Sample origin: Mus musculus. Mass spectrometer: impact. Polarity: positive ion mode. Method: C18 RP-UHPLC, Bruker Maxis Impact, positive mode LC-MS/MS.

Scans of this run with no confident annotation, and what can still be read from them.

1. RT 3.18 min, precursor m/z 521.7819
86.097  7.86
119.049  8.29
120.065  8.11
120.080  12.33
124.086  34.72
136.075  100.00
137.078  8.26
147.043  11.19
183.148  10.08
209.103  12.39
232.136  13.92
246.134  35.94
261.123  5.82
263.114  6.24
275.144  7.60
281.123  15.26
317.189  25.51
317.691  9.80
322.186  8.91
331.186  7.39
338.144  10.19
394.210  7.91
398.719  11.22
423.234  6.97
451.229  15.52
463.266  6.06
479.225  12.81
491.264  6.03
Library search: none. Formula: undetermined. Low-mass fragments fit 124.086 C6H10N3+, 120.065 C4H10NO3+.

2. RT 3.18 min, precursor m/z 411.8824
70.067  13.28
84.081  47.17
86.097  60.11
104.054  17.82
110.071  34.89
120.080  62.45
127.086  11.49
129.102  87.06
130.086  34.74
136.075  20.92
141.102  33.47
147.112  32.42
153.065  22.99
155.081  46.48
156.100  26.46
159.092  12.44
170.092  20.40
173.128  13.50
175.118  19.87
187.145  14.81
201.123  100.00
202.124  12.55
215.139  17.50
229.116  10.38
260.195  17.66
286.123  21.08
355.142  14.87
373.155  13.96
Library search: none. Formula: undetermined. Low-mass fragments fit 170.092 C7H12N3O2+, 147.112 C6H15N2O2+, 141.102 C7H13N2O+, 136.075 C8H10NO+, 130.086 C6H12NO2+, 86.097 C5H12N+. Commonly read as 136.075 (tyrosine immonium), 86.097 (leucine or isoleucine immonium), though other structures fit.

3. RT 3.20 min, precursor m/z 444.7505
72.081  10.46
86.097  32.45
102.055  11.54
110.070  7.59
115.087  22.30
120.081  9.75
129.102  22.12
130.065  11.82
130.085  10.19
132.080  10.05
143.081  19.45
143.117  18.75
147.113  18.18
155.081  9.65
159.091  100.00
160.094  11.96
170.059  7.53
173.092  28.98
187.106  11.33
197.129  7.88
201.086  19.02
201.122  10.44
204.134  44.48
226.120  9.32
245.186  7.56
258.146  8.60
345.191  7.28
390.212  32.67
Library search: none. Formula: undetermined. Low-mass fragments fit 159.091 C10H11N2+, 155.081 C7H11N2O2+, 147.113 C6H15N2O2+, 143.117 C7H15N2O+, 143.081 C6H11N2O2+, 132.080 C9H10N+, 130.065 C9H8N+, 115.087 C5H11N2O+, 110.070 C5H8N3+, 102.055 C4H8NO2+, 86.097 C5H12N+. Commonly read as 159.091 (tryptophan immonium), 86.097 (leucine or isoleucine immonium), though other structures fit.

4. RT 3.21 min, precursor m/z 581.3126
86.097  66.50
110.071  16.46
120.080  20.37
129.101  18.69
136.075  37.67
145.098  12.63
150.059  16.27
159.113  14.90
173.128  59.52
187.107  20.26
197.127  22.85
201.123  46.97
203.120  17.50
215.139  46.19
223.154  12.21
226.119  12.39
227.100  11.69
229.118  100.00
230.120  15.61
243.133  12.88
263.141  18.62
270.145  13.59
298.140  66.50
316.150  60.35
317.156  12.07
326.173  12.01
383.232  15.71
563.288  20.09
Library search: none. Formula: undetermined. Low-mass fragments fit 110.071 C5H8N3+. Commonly read as 110.071 (histidine immonium), though other structures fit.

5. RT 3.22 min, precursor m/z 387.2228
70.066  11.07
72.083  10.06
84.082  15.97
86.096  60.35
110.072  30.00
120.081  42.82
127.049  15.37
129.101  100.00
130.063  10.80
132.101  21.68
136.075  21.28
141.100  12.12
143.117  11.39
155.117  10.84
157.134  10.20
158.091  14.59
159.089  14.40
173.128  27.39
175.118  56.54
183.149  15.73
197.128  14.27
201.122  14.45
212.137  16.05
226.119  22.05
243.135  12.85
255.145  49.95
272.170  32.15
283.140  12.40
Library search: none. Formula: undetermined. Low-mass fragments fit 158.091 C6H12N3O2+, 157.134 C8H17N2O+, 143.117 C7H15N2O+, 136.075 C8H10NO+, 127.049 C5H7N2O2+, 86.096 C5H12N+. Commonly read as 136.075 (tyrosine immonium), 86.096 (leucine or isoleucine immonium), though other structures fit.

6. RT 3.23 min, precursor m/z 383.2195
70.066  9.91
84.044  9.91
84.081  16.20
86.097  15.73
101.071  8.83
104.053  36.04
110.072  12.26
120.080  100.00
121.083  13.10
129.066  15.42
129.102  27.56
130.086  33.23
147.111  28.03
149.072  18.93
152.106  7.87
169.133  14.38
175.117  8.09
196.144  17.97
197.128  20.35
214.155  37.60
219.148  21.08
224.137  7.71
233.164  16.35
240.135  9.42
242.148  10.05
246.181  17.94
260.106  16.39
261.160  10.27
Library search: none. Formula: undetermined. Low-mass fragments fit 169.133 C9H17N2O+, 130.086 C6H12NO2+, 101.071 C4H9N2O+, 84.044 C4H6NO+.

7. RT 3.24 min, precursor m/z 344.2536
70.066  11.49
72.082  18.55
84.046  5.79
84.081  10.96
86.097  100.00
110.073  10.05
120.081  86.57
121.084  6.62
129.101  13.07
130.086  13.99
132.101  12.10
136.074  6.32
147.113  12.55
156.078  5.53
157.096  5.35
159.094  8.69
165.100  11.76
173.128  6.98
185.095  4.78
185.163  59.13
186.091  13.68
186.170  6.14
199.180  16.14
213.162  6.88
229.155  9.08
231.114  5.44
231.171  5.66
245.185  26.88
[M+H]+ of C17H33N3O4; a weak lead is Leu-Ile-Val, CCC(C)C(NC(=O)C(N)CC(C)C)C(=O)NC(C(=O)O)C(C)C or something close to it. Confidence 0.51.
Peak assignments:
  245.185 C12H25N2O3+ (loss of C5H9NO)
  213.162 C16H21+
  199.180 C11H23N2O+
  186.091 C12H12NO+
  185.163 C10H21N2O+
  185.095 C13H13O+
  173.128 C8H17N2O2+
  157.096 C7H13N2O2+
  147.113 C6H15N2O2+
  132.101 C6H14NO2+
  130.086 C6H12NO2+
  86.097 C5H12N+
  84.081 C5H10N+
  70.066 C4H8N+

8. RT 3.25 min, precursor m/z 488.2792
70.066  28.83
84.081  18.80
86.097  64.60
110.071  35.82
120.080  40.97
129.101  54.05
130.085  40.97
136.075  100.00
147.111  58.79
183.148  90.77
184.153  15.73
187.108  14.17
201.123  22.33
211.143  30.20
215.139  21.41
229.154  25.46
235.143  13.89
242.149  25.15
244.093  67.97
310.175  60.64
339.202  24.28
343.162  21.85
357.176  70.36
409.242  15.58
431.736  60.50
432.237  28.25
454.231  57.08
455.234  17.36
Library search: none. Formula: undetermined. Low-mass fragments fit 136.075 C8H10NO+, 110.071 C5H8N3+, 86.097 C5H12N+, 84.081 C5H10N+. Commonly read as 136.075 (tyrosine immonium), 110.071 (histidine immonium), 86.097 (leucine or isoleucine immonium), though other structures fit.

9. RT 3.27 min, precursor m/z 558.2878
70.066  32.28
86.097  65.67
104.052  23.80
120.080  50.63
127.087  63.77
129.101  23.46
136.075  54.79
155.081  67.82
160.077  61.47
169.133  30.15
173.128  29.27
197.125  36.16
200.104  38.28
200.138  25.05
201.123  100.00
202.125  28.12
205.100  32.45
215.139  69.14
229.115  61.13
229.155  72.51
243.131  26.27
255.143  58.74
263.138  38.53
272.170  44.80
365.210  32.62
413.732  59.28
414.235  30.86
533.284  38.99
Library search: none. Formula: undetermined. Low-mass fragments fit 169.133 C9H17N2O+, 155.081 C7H11N2O2+, 127.087 C6H11N2O+.

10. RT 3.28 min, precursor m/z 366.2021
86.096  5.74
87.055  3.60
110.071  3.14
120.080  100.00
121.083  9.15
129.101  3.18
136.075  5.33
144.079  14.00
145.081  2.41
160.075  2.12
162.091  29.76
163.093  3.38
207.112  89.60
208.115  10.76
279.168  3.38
Ion C18H28N3O5+, likely [M+H]+ of C18H27N3O5; structure open. Confidence 1.00.
Peak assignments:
  207.112 C11H15N2O2+
  162.091 C10H12NO+
  144.079 C10H10N+
  136.075 C8H10NO+
  86.096 C5H12N+
Ranked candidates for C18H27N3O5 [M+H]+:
  Ser-Phe-Leu, CC(C)CC(NC(=O)C(Cc1ccccc1)NC(=O)C(N)CO)C(=O)O: 23%
  Ser-Phe-Ile, CCC(C)C(NC(=O)C(Cc1ccccc1)NC(=O)C(N)CO)C(=O)O: 15%
  other: 62%

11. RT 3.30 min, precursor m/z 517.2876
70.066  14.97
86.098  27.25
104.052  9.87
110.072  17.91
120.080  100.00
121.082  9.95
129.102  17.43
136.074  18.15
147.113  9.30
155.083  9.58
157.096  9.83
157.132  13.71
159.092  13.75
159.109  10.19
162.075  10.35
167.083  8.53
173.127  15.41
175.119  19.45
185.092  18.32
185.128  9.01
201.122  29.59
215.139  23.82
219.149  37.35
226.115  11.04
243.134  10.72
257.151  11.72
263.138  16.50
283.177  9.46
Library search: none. Formula: undetermined.

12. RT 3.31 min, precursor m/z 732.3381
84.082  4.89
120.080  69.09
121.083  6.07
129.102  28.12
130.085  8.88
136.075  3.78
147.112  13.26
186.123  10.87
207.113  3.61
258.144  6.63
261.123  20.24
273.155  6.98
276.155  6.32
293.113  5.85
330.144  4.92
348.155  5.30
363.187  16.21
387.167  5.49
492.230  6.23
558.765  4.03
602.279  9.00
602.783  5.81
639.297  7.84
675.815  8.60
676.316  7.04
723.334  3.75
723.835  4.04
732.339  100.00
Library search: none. Formula: undetermined. Low-mass fragments fit 147.112 C6H15N2O2+, 136.075 C8H10NO+.

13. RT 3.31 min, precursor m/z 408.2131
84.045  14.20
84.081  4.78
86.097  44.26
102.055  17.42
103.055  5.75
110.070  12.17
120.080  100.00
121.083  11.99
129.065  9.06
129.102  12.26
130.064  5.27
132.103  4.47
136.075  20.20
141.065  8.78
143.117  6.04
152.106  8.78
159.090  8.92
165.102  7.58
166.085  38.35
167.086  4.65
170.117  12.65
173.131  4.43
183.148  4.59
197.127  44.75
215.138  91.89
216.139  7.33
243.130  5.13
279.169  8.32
[M+H]+ of C20H29N3O6; a weak lead is Glu-Leu-Phe, CC(C)CC(NC(=O)C(N)CCC(=O)O)C(=O)NC(Cc1ccccc1)C(=O)O or something close to it. Class: Polypeptides. Confidence 0.59.
Peak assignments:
  279.169 C15H23N2O3+
  215.138 C10H19N2O3+
  197.127 C10H17N2O2+
  183.148 C10H19N2O+
  170.117 C9H16NO2+
  166.085 C9H12NO2+
  165.102 C9H13N2O+
  159.090 C10H11N2+
  152.106 C9H14NO+
  143.117 C7H15N2O+
  141.065 C6H9N2O2+
  136.075 C8H10NO+
  130.064 C9H8N+
  129.065 C5H9N2O2+
  110.070 C5H8N3+
  103.055 C8H7+
  102.055 C4H8NO2+
  86.097 C5H12N+
  84.081 C5H10N+
  84.045 C4H6NO+
Ranked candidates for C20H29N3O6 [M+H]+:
  Glu-Leu-Phe, CC(C)CC(NC(=O)C(N)CCC(=O)O)C(=O)NC(Cc1ccccc1)C(=O)O: 59%
  Glu-Ile-Phe, CCC(C)C(NC(=O)C(N)CCC(=O)O)C(=O)NC(Cc1ccccc1)C(=O)O: 9%
  other: 32%

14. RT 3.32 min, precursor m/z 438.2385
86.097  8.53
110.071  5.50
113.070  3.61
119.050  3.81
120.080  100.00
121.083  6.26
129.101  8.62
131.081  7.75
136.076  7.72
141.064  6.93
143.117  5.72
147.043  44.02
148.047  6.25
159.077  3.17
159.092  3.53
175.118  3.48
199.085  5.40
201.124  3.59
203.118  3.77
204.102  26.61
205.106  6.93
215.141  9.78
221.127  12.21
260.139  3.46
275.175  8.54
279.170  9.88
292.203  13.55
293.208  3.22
Tentatively Dicoumaroyl Spermidine, O=C(C=Cc1ccc(O)cc1)NCCCCNCCCNC(=O)C=Cc1ccc(O)cc1 (C25H31N3O4, [M+H]+). Confidence 0.56.
Peak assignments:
  292.203 C18H28O3+•
  279.170 C15H23N2O3+
  275.175 C16H23N2O2+
  221.127 C12H17N2O2+
  204.102 C12H14NO2+
  199.085 C12H11N2O+
  147.043 C9H7O2+
  143.117 C7H15N2O+
  141.064 C6H9N2O2+
  136.076 C8H10NO+
  131.081 C5H11N2O2+
  110.071 C5H8N3+
  86.097 C5H12N+
Ranked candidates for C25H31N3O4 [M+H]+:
  Dicoumaroyl Spermidine, O=C(C=Cc1ccc(O)cc1)NCCCCNCCCNC(=O)C=Cc1ccc(O)cc1: 56%
  O=C1CC(c2ccc(O)cc2)NCCCN(C(=O)C=Cc2ccc(O)cc2)CCCCN1: 14%
  other: 30%

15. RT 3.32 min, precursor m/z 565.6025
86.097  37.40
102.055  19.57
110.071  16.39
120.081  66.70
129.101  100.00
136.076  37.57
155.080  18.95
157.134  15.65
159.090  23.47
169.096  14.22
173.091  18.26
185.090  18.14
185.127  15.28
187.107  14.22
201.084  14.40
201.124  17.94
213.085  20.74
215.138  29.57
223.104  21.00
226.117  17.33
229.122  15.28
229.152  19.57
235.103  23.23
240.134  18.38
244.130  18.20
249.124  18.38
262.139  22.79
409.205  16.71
Ion formula probably C37H77N2O+. Some main peaks are unassigned, so the spectrum may be mixed.

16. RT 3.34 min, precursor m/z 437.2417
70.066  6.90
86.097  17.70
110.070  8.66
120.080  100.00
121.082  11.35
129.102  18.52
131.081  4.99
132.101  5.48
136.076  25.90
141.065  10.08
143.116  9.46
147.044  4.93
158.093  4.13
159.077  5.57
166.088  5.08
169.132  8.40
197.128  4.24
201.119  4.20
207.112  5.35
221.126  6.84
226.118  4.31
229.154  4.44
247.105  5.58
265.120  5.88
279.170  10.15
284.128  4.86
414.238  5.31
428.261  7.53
Ion C21H33N4O6+, likely [M+H]+ of C21H32N4O6; structure open. This scan alone may not settle the call. Confidence 0.83.
Peak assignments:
  279.170 C15H23N2O3+
  229.154 C11H21N2O3+
  226.118 C10H16N3O3+
  207.112 C11H15N2O2+
  197.128 C10H17N2O2+
  169.132 C9H17N2O+
  147.044 C9H7O2+
  141.065 C6H9N2O2+
  136.076 C8H10NO+
  132.101 C6H14NO2+
  131.081 C5H11N2O2+
  110.070 C5H8N3+
  86.097 C5H12N+

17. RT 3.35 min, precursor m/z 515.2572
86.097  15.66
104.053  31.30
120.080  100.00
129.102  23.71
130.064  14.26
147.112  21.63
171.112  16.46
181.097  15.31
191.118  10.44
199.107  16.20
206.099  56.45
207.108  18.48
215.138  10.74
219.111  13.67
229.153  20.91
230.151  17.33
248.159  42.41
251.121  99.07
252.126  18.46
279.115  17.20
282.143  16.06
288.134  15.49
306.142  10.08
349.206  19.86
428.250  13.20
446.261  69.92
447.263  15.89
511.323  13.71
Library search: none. Formula: undetermined. Low-mass fragments fit 147.112 C6H15N2O2+, 130.064 C9H8N+.

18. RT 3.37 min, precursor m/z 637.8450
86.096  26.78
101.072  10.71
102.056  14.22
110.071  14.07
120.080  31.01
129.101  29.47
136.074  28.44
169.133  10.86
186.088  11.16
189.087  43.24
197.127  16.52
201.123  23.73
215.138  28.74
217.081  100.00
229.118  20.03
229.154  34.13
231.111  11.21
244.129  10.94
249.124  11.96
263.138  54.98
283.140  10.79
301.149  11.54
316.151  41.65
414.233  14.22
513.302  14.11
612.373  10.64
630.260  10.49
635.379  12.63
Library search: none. Formula: undetermined. Low-mass fragments fit 110.071 C5H8N3+, 86.096 C5H12N+. Commonly read as 86.096 (leucine or isoleucine immonium), though other structures fit.

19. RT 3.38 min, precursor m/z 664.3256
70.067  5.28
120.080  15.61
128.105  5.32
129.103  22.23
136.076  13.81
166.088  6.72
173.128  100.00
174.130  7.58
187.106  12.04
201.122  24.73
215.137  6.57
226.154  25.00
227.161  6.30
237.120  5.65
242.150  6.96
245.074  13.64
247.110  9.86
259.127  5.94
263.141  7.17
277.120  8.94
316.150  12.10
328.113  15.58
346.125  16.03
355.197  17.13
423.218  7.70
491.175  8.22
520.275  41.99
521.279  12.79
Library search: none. Formula: undetermined. Low-mass fragments fit 173.128 C8H17N2O2+, 136.076 C8H10NO+.
